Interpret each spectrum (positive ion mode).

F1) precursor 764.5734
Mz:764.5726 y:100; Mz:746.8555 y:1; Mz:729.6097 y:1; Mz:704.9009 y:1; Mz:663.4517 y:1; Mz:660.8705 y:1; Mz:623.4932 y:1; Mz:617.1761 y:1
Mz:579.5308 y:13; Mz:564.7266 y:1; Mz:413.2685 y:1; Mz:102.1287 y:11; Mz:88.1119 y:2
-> Low-mass fragments fit 102.1287 C6H16N+, 88.1119 C5H14N+. Elutes at 12.3 min.

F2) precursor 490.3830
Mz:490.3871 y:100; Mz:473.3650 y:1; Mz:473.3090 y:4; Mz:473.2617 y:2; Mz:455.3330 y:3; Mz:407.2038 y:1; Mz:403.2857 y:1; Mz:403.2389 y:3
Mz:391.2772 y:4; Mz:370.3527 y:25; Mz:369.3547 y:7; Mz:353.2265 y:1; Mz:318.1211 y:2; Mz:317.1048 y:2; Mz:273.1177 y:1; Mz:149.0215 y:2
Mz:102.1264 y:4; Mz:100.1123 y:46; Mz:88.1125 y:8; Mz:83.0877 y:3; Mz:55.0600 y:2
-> Low-mass fragments fit 100.1123 C6H14N+, 88.1125 C5H14N+. Elutes at 11.2 min.

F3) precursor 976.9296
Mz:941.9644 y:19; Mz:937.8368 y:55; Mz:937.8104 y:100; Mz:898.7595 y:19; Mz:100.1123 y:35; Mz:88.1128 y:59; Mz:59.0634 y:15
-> Low-mass fragments fit 100.1123 C6H14N+, 88.1128 C5H14N+. Elutes at 11.1 min.

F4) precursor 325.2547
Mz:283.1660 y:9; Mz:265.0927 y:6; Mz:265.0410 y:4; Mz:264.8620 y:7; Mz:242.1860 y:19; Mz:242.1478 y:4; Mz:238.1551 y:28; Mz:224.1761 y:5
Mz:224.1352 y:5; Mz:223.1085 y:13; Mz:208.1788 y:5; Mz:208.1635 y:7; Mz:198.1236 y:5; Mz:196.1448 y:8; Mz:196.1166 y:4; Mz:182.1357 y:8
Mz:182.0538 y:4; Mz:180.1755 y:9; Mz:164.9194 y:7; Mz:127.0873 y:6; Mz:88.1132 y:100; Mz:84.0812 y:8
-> Low-mass fragments fit 88.1132 C5H14N+, 84.0812 C5H10N+. Elutes at 17.9 min.

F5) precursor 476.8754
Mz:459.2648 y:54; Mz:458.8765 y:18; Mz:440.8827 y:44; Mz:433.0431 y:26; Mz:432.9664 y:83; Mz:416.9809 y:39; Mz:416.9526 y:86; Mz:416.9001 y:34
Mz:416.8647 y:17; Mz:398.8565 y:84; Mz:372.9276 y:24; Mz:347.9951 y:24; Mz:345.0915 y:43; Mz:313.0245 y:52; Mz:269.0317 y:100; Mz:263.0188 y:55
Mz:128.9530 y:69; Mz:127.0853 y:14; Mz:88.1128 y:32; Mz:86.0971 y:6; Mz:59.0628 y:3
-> Low-mass fragments fit 88.1128 C5H14N+, 86.0971 C5H12N+. Elutes at 14.5 min.

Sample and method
Species: Homo sapiens
Run details: clinical group: scleroderma, low risk of PAH; treatment: peak exercise; method: reversed-phase LC-MS, positive mode, QTOF; material: plasma
Project: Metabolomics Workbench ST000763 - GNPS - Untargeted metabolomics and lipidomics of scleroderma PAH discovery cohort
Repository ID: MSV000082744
